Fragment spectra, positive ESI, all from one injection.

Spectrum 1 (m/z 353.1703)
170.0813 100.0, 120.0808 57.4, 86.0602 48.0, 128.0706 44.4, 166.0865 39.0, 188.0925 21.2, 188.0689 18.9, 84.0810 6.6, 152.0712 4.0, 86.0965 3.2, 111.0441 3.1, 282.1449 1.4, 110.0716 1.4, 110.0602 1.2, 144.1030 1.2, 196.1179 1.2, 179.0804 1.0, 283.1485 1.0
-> C17H25N2O6+; most likely C17H24N2O6 as [M+H]+. No structure assigned. Eluted at 35 s.
Annotated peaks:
84.0810 = C5H10N+
86.0602 = C4H8NO+
120.0808 = C8H10N+
128.0706 = C6H10NO2+
166.0865 = C9H12NO2+
170.0813 = C8H12NO3+
188.0925 = C8H14NO4+

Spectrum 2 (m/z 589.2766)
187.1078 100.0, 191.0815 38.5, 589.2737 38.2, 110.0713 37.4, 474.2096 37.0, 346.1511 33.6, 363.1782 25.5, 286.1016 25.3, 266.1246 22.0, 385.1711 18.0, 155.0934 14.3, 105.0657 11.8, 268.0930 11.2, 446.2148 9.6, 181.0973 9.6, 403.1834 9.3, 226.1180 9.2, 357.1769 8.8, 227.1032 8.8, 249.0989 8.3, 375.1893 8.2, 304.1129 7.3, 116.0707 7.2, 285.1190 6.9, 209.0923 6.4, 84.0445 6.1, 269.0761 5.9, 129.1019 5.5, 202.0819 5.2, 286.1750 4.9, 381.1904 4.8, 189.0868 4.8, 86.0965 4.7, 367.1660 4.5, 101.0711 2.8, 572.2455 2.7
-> Fragments with one fitting formula: 116.0707 C5H10NO2+, 110.0713 C5H8N3+, 105.0657 C3H9N2O2+, 84.0445 C4H6NO+. No formula scored well. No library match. Eluted at 39 s.

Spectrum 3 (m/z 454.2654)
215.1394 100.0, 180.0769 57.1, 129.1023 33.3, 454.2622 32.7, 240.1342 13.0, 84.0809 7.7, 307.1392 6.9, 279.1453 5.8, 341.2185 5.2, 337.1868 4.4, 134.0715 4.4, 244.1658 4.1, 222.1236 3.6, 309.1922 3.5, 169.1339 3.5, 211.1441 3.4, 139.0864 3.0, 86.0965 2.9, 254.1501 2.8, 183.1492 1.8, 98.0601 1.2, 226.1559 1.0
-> Fragments with one fitting formula: 129.1023 C6H13N2O+, 84.0809 C5H10N+. Tentative formulas, best first: C21H36N5O6+, score 0.12. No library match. Eluted at 47 s.

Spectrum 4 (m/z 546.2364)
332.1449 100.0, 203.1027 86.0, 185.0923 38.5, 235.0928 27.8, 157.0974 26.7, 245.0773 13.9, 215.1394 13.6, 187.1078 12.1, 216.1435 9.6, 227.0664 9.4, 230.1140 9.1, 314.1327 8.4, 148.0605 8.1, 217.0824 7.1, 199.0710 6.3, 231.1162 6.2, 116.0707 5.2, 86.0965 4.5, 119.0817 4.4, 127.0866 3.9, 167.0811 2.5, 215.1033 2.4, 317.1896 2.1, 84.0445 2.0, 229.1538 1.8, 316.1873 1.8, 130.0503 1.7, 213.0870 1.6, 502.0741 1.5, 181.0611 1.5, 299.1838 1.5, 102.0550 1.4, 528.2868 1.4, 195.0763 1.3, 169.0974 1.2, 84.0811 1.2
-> Fragments with one fitting formula: 157.0974 C7H13N2O2+, 148.0605 C5H10NO4+, 116.0707 C5H10NO2+. No formula scored well. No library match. Eluted at 49 s.

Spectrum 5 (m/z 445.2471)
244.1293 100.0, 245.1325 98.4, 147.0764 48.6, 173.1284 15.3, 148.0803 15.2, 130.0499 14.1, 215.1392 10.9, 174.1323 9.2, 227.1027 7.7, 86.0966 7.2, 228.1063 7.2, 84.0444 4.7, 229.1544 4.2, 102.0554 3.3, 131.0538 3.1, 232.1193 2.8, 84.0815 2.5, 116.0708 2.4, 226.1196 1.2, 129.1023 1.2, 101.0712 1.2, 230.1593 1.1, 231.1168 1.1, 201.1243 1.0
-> Fragments with one fitting formula: 173.1284 C8H17N2O2+, 147.0764 C5H11N2O3+, 130.0499 C5H8NO3+, 86.0966 C5H12N+. No formula scored well. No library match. Eluted at 56 s.

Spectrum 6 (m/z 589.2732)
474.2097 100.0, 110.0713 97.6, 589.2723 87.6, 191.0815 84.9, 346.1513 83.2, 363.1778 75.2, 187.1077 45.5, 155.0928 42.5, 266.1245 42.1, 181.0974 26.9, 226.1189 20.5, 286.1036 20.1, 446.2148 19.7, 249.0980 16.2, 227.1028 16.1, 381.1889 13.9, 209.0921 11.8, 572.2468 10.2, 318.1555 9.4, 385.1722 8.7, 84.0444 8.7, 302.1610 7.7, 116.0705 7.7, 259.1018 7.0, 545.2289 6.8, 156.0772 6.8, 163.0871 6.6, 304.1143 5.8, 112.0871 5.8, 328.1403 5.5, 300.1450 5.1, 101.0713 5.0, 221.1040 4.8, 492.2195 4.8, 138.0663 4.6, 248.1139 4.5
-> C26H37N8O8+; most likely C26H36N8O8 as [M+H]+. No structure assigned. This scan alone may not settle the call. Eluted at 63 s.
Annotated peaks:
84.0444 = C4H6NO+
101.0713 = C4H9N2O+
110.0713 = C5H8N3+
112.0871 = C5H10N3+
116.0705 = C5H10NO2+
138.0663 = C6H8N3O+
155.0928 = C6H11N4O+
156.0772 = C6H10N3O2+
163.0871 = C9H11N2O+
181.0974 = C9H13N2O2+
187.1077 = C8H15N2O3+
191.0815 = C10H11N2O2+
209.0921 = C10H13N2O3+
221.1040 = C10H13N4O2+
226.1189 = C10H16N3O3+
227.1028 = C10H15N2O4+
286.1036 = C11H16N3O6+
381.1889 = C16H25N6O5+
446.2148 = C20H28N7O5+
474.2097 = C21H28N7O6+
492.2195 = C21H30N7O7+ (loss of C5H7NO)
572.2468 = C26H34N7O8+ (loss of NH3)
589.2723 = C26H37N8O8+ precursor
Candidates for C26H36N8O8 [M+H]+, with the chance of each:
NC(=O)CCC(NC(=O)C(Cc1cnc[nH]1)NC(=O)C1CCCN1C(=O)C1CCC(=O)N1)C(=O)N1CCCC1C(=O)O (in silico): 0.10
something else: 0.90

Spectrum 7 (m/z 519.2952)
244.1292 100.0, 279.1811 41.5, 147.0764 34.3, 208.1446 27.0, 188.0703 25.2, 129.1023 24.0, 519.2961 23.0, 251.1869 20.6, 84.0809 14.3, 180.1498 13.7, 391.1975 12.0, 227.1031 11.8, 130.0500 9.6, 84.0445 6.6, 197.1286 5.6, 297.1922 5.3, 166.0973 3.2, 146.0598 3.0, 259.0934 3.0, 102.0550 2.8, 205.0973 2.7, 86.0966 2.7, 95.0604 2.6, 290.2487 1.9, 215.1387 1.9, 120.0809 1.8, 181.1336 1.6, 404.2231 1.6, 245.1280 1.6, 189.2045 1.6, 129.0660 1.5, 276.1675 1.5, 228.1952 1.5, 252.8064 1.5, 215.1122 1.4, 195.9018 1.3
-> Fragments with one fitting formula: 147.0764 C5H11N2O3+, 130.0500 C5H8NO3+, 129.1023 C6H13N2O+, 84.0809 C5H10N+, 84.0445 C4H6NO+. No formula scored well. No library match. Eluted at 68 s.

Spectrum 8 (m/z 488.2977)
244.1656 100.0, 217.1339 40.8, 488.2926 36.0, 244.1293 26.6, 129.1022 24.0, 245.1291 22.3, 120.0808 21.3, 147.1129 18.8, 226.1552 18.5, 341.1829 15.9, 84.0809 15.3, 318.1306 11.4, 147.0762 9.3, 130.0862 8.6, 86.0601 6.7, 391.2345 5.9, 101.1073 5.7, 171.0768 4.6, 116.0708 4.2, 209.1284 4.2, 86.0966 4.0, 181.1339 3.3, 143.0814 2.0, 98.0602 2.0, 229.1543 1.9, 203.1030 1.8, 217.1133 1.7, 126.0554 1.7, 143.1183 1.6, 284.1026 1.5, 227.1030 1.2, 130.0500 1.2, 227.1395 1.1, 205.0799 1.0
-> Fragments with one fitting formula: 147.1129 C6H15N2O2+, 147.0762 C5H11N2O3+, 130.0862 C6H12NO2+, 129.1022 C6H13N2O+, 120.0808 C8H10N+, 101.1073 C5H13N2+, 86.0601 C4H8NO+, 84.0809 C5H10N+. No formula scored well. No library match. Eluted at 74 s.

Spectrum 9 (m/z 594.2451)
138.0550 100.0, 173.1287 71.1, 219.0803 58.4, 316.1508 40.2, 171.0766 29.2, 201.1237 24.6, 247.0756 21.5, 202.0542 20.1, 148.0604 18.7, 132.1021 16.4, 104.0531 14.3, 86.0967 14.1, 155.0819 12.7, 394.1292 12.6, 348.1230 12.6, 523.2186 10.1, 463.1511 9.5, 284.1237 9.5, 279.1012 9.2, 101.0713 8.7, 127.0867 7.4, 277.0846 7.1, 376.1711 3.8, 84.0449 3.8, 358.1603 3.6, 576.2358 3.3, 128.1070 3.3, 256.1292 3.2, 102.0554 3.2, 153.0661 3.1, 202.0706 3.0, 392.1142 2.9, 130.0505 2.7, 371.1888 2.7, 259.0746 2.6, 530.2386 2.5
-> C23H40N5O11S+; most likely C23H39N5O11S as [M+H]+. No structure assigned. Eluted at 90 s.
Annotated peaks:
86.0967 = C5H12N+
101.0713 = C4H9N2O+
104.0531 = C4H10NS+
127.0867 = C6H11N2O+
132.1021 = C6H14NO2+
138.0550 = C7H8NO2+
148.0604 = C5H10NO4+
155.0819 = C7H11N2O2+
171.0766 = C7H11N2O3+
173.1287 = C8H17N2O2+
201.1237 = C9H17N2O3+
202.0542 = C8H12NO3S+
284.1237 = C12H18N3O5+
316.1508 = C13H22N3O6+
348.1230 = C13H22N3O6S+
523.2186 = C21H37N3O10S+•

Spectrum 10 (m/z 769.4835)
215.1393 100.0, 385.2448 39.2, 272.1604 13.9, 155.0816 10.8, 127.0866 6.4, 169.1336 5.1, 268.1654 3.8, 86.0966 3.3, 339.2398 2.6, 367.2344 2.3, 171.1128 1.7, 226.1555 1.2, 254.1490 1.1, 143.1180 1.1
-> Best ion formula, uncertain: C36H65N8O10+. Eluted at 119 s.
Annotated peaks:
127.0866 = C6H11N2O+
155.0816 = C7H11N2O2+
169.1336 = C9H17N2O+
215.1393 = C10H19N2O3+
272.1604 = C12H22N3O4+
Candidates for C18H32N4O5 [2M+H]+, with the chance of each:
CC(C)CC(N)C(=O)NCC(=O)N1CCCC1C(=O)NC(C(=O)O)C(C)C (in silico): 0.15
something else: 0.85

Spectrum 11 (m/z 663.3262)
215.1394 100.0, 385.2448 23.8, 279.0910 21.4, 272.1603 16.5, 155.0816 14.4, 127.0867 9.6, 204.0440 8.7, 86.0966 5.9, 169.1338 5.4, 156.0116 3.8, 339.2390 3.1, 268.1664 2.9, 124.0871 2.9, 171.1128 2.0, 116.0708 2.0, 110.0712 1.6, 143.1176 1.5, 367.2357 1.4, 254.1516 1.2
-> Fragments with one fitting formula: 169.1338 C9H17N2O+, 155.0816 C7H11N2O2+, 127.0867 C6H11N2O+, 86.0966 C5H12N+. No formula scored well. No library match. Eluted at 120 s.

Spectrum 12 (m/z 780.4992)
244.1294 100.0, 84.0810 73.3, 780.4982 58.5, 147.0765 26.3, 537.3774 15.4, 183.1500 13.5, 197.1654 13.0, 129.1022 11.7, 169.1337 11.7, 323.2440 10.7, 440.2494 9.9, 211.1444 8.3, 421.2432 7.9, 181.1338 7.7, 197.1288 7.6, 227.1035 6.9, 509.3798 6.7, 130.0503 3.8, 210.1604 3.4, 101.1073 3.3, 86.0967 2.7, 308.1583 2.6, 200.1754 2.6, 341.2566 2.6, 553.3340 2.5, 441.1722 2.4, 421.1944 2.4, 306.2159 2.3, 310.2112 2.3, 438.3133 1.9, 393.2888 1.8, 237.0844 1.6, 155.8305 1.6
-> Fragments with one fitting formula: 169.1337 C9H17N2O+, 147.0765 C5H11N2O3+, 129.1022 C6H13N2O+, 84.0810 C5H10N+. No formula scored well. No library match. Eluted at 122 s.

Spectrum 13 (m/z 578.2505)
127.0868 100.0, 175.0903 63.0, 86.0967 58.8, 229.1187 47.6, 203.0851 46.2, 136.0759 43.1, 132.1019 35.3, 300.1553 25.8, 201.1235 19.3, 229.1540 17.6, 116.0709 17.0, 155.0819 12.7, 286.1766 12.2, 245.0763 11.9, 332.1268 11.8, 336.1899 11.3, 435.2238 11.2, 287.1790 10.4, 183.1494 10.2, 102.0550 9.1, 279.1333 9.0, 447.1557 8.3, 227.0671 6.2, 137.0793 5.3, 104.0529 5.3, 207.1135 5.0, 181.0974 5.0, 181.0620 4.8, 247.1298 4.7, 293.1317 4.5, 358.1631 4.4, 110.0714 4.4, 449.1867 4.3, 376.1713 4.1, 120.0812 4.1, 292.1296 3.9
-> Best ion formula, uncertain: C23H40N5O10S+. This spectrum alone may not be enough to confirm it. Eluted at 125 s.
Annotated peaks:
86.0967 = C5H12N+
102.0550 = C4H8NO2+
104.0529 = C4H10NS+
110.0714 = C5H8N3+
116.0709 = C5H10NO2+
120.0812 = C8H10N+
127.0868 = C6H11N2O+
132.1019 = C6H14NO2+
136.0759 = C8H10NO+
155.0819 = C7H11N2O2+
175.0903 = C7H15N2OS+
181.0974 = C9H13N2O2+
183.1494 = C10H19N2O+
201.1235 = C9H17N2O3+
207.1135 = C11H15N2O2+
227.0671 = C9H11N2O5+
229.1187 = C10H17N2O4+
229.1540 = C11H21N2O3+
245.0763 = C9H13N2O6+
247.1298 = C10H19N2O5+
279.1333 = C14H19N2O4+
286.1766 = C13H24N3O4+
300.1553 = C13H22N3O5+
332.1268 = C13H22N3O5S+
358.1631 = C12H28N3O7S+
376.1713 = C15H26N3O8+
447.1557 = C17H27N4O8S+

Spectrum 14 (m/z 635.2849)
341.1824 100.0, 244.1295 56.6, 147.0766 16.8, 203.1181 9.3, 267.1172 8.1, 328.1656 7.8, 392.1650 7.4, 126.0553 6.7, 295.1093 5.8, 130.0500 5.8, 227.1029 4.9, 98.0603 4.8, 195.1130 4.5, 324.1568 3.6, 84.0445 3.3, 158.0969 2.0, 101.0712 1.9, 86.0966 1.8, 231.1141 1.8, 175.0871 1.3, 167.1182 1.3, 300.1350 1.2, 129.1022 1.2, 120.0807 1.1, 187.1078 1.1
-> Fragments with one fitting formula: 147.0766 C5H11N2O3+, 130.0500 C5H8NO3+, 126.0553 C6H8NO2+. No formula scored well. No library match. Eluted at 126 s.

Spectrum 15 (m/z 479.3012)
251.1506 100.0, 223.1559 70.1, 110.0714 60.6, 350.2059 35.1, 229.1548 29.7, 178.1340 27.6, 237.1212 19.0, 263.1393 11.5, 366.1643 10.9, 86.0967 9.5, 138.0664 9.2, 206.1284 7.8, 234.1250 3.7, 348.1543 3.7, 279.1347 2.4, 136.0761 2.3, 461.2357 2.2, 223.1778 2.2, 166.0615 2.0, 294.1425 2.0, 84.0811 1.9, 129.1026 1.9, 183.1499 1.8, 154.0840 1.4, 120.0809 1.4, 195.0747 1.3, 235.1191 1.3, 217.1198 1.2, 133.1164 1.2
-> Fragments with one fitting formula: 138.0664 C6H8N3O+, 110.0714 C5H8N3+, 86.0967 C5H12N+. No formula scored well. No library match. Eluted at 128 s.

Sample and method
Sample origin: Bacillus
MS platform: Q Exactive
Strain: 6639
Setting: 30 C incubation
Medium: M solid medium
Project: Bacillus 6639
Accession: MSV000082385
